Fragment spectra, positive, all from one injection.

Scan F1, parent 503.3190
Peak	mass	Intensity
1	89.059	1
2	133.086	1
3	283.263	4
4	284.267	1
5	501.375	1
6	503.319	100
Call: Small ions: 133.086 C6H13O3+, 89.059 C4H9O2+. Eluted at 19.8 min.

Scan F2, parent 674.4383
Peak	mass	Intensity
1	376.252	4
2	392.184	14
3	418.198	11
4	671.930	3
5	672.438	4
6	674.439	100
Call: Candidate ion formulas, none certain: C33H66NNaO9P+ 0.10; C35H65NO9P+ 0.08. Eluted at 20.7 min.

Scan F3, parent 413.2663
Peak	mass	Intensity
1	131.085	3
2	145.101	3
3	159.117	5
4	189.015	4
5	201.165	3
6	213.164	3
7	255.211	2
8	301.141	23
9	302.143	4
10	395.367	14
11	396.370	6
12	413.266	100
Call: Tentatively Dioctyl Phthalate, CCCCCCCCOC(=O)c1ccccc1C(=O)OCCCCCCCC or a related isomer (C24H38O4, [M+Na]+). Likely class: Benzene and substituted derivatives. Eluted at 20.8 min.
Candidates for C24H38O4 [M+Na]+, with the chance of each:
Dioctyl Phthalate, CCCCCCCCOC(=O)c1ccccc1C(=O)OCCCCCCCC (54%)
Diisooctyl phthalate, CC(C)CCCCCOC(=O)c1ccccc1C(=O)OCCCCCC(C)C (7%)
not listed (39%)

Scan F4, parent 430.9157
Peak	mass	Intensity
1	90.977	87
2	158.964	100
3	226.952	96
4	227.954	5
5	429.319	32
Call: Reads as inorganic or metal-containing ion. Eluted at 21.9 min.

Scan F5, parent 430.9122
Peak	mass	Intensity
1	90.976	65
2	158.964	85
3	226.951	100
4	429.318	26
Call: Reads as inorganic or metal-containing ion. Eluted at 22.2 min.

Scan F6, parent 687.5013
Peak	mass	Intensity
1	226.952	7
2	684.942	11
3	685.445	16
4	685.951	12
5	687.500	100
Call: Reads as inorganic or metal-containing ion. Eluted at 22.3 min.

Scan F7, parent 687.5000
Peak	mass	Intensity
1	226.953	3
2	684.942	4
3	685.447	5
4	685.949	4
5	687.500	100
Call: Reads as inorganic or metal-containing ion. Eluted at 22.3 min.

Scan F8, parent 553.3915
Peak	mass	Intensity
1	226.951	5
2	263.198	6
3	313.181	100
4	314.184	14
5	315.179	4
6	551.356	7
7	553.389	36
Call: Likely formula C30H58O5S ([M+Na]+, ion C30H58NaO5S+). Eluted at 22.6 min.
Candidates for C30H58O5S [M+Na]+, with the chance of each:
Didodecyl 3,3'-sulphinylbispropionate, CCCCCCCCCCCCOC(=O)CC[S+]([O-])CCC(=O)OCCCCCCCCCCCC (37%)
not listed (63%)

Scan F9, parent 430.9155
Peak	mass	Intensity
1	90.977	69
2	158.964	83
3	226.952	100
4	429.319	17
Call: Reads as inorganic or metal-containing ion. Eluted at 22.8 min.

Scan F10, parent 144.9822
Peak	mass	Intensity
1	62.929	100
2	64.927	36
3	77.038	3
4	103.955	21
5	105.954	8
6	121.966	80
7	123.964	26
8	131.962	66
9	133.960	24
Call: Reads as inorganic or metal-containing ion. Eluted at 23.0 min.

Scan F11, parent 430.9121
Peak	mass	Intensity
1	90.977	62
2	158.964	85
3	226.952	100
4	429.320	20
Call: Reads as inorganic or metal-containing ion. Eluted at 23.1 min.

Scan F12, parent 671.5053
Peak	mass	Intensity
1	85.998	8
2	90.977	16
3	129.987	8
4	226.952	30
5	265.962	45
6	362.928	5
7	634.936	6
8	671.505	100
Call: Reads as inorganic or metal-containing ion. Eluted at 23.5 min.

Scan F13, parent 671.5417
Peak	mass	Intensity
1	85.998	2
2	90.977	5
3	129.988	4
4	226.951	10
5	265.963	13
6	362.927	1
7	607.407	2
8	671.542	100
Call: Reads as inorganic or metal-containing ion. Eluted at 23.7 min.

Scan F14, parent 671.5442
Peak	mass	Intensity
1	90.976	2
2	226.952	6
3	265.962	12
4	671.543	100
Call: Reads as inorganic or metal-containing ion. Eluted at 23.7 min.

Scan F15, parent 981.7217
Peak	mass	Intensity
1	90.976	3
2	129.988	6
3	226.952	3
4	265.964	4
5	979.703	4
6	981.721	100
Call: Reads as siloxane background ion. This scan alone may not settle the call. Eluted at 23.8 min.

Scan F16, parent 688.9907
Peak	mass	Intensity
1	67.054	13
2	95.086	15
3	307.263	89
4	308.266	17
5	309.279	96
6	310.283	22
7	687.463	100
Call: Small ions: 95.086 C7H11+, 67.054 C5H7+. Eluted at 25.0 min.

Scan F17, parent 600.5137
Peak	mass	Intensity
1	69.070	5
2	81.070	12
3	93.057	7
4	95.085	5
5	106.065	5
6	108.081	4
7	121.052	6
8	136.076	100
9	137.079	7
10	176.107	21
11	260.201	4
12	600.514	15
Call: Small ions: 95.085 C7H11+, 81.070 C6H9+. Candidate ion formulas, none certain: C42H66NO+ 0.40. Eluted at 25.4 min.

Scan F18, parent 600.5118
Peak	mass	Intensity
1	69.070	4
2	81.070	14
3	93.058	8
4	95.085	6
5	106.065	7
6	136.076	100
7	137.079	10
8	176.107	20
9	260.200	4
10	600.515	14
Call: Small ions: 106.065 C7H8N+, 95.085 C7H11+, 81.070 C6H9+. Eluted at 25.5 min.

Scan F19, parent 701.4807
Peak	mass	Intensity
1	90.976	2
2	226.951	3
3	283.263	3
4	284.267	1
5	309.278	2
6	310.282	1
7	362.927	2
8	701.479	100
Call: Best ion formula, uncertain: C36H70NaO11+. Eluted at 26.4 min.

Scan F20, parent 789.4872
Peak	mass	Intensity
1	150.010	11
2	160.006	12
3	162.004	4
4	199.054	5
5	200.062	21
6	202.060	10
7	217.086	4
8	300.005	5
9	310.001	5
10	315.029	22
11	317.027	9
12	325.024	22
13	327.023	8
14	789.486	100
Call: No annotation. Eluted at 27.4 min.

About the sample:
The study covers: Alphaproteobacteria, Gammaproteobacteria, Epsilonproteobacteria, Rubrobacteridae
Instrument: maXis
Study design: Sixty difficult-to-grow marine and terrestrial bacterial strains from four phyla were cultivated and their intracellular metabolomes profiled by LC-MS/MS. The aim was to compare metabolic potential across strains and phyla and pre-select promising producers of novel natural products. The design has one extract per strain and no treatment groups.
Sample: method: C18 reversed phase, positive ESI, maXis QToF; material: bacterial cells; extract: acetone extract of biomass
Study: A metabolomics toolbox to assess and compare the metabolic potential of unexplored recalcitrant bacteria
